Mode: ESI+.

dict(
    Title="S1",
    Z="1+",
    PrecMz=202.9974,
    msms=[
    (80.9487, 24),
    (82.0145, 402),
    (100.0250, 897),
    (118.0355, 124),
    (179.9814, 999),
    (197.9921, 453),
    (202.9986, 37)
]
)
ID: Reads as magnesium adduct ion (MgC4H7N2O4S+). Estimated probability 0.50. tR 0.8 min.

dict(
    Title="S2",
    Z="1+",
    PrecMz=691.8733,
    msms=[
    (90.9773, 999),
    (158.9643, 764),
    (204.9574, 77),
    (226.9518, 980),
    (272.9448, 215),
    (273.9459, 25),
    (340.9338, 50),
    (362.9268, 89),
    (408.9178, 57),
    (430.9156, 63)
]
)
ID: Reads as inorganic or metal-containing ion. Estimated probability 0.65. tR 0.6 min.

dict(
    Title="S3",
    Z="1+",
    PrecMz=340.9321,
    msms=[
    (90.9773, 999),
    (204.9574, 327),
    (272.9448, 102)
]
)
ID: Reads as inorganic or metal-containing ion. Estimated probability 0.80. tR 0.6 min.

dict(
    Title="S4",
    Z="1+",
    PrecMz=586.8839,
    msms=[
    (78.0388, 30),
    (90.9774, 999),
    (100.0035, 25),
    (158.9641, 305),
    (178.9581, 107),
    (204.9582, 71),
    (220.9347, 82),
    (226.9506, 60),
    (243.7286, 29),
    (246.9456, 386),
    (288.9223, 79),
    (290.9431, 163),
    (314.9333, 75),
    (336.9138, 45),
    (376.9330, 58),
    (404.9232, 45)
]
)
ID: Reads as inorganic or metal-containing ion. Estimated probability 0.80. tR 0.6 min.

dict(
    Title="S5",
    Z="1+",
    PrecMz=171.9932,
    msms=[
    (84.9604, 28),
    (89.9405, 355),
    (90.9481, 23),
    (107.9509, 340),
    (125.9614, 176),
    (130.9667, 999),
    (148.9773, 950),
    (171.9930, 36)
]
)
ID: Reads as inorganic or metal-containing ion. Estimated probability 0.80. tR 1.8 min.

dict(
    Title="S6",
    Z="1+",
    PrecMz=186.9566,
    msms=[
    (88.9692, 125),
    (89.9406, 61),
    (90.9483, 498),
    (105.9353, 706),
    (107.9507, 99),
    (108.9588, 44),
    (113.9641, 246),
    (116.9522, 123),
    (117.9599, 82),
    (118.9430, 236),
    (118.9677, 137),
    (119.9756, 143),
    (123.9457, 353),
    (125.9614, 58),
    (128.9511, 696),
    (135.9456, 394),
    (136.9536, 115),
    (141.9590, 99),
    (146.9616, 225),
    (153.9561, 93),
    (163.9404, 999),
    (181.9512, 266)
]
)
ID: Reads as inorganic or metal-containing ion. Estimated probability 0.80. tR 2.1 min.

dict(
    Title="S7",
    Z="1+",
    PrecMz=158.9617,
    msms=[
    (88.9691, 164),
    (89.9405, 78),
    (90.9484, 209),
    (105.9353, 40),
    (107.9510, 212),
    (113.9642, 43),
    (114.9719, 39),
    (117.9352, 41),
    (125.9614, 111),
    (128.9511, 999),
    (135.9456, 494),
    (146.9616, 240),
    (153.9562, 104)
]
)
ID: Reads as inorganic or metal-containing ion. Estimated probability 0.80. tR 1.7 min.

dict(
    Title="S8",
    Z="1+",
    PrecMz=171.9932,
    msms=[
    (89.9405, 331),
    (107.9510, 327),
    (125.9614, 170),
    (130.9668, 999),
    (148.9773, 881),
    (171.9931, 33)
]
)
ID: Reads as inorganic or metal-containing ion. Estimated probability 0.80. tR 2.1 min.

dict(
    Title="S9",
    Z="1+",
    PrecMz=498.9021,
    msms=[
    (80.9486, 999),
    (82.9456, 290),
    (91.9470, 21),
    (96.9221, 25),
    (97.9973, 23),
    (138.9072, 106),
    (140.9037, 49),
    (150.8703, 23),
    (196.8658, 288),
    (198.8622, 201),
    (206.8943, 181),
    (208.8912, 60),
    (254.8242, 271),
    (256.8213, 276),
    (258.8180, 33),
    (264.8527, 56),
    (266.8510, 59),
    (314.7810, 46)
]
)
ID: Reads as inorganic or metal-containing ion. Estimated probability 0.80. tR 0.6 min.

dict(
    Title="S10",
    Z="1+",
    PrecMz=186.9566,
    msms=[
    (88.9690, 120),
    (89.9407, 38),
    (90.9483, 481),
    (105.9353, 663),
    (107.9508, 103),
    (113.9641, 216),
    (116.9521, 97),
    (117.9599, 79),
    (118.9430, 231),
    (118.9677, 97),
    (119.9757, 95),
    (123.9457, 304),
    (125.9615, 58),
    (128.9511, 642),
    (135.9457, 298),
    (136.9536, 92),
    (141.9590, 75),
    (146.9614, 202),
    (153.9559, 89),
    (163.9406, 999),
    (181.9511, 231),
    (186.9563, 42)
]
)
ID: Reads as inorganic or metal-containing ion. Estimated probability 0.80. tR 1.1 min.

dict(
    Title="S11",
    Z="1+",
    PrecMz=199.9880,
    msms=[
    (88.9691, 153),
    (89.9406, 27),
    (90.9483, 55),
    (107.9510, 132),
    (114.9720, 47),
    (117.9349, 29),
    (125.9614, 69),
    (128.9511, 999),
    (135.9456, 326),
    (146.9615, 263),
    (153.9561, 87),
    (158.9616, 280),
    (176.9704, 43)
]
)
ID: Reads as inorganic or metal-containing ion. Estimated probability 0.80. tR 1.0 min.

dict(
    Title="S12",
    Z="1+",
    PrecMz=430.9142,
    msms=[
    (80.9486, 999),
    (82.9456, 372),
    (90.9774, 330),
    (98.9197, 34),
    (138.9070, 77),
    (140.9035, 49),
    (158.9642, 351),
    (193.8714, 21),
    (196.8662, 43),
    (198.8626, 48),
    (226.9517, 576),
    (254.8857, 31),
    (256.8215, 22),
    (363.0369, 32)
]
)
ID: Reads as inorganic or metal-containing ion. Estimated probability 0.80. tR 0.6 min.

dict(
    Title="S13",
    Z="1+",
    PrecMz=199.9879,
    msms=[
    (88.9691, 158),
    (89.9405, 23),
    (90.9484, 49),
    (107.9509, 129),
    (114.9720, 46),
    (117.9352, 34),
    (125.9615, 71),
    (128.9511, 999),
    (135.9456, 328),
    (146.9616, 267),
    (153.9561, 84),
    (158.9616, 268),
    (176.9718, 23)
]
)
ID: Reads as inorganic or metal-containing ion. Estimated probability 0.80. tR 1.4 min.

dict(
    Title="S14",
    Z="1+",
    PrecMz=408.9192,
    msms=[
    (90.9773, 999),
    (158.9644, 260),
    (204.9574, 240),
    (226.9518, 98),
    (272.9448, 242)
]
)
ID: Reads as inorganic or metal-containing ion. Estimated probability 0.80. tR 0.6 min.

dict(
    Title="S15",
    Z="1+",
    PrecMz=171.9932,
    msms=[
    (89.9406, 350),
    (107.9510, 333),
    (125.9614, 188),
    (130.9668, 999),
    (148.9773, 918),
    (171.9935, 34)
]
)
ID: Reads as inorganic or metal-containing ion. Estimated probability 0.80. tR 1.0 min.

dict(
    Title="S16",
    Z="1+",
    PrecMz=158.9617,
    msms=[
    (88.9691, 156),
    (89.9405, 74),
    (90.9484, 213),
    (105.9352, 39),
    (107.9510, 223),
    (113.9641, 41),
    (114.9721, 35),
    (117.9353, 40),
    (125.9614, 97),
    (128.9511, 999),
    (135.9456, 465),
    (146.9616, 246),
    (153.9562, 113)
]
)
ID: Reads as inorganic or metal-containing ion. Estimated probability 0.80. tR 1.1 min.

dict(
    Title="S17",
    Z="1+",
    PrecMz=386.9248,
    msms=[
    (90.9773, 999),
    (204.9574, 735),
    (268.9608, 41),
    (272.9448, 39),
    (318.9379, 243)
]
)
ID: Reads as inorganic or metal-containing ion. Estimated probability 0.80. tR 0.6 min.

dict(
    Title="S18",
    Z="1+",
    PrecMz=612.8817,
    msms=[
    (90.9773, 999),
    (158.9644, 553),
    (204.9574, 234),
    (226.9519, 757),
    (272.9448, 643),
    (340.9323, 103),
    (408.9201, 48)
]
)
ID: Reads as inorganic or metal-containing ion. Estimated probability 0.80. tR 0.6 min.

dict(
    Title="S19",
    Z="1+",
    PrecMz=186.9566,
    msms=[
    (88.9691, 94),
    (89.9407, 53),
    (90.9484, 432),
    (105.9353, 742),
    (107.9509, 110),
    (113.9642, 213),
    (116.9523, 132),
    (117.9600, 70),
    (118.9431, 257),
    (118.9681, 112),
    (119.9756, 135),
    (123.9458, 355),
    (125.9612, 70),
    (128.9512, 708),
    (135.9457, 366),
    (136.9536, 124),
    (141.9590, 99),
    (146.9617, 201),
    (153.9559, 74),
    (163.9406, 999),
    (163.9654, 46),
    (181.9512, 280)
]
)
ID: Reads as inorganic or metal-containing ion. Estimated probability 0.80. tR 1.6 min.

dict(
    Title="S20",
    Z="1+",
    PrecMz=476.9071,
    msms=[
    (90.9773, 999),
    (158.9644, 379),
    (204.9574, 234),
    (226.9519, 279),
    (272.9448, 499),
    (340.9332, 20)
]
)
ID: Reads as inorganic or metal-containing ion. Estimated probability 0.80. tR 0.6 min.

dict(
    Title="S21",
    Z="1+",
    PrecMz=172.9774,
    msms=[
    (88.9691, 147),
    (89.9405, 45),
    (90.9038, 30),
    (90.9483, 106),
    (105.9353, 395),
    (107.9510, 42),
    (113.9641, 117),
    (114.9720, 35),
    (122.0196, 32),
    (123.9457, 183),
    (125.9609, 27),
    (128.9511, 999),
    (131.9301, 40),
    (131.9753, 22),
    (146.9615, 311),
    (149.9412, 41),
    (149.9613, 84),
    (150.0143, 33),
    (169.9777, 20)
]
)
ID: Reads as inorganic or metal-containing ion. Estimated probability 0.80. tR 0.8 min.

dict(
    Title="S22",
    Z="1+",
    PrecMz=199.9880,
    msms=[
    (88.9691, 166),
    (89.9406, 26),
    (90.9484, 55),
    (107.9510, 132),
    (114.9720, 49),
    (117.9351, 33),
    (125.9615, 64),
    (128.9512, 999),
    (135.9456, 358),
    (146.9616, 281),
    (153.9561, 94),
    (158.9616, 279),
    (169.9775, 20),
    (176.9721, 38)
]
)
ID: Reads as inorganic or metal-containing ion. Estimated probability 0.80. tR 1.8 min.

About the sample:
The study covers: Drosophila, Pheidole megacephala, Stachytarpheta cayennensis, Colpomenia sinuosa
Instrument: Q Exactive
Sample: extract: methanol-water (7:3); latitude and longitude as deposited: 21.64 N, 158.07 W; method: C18 reverse phase, positive mode, Q Exactive
Data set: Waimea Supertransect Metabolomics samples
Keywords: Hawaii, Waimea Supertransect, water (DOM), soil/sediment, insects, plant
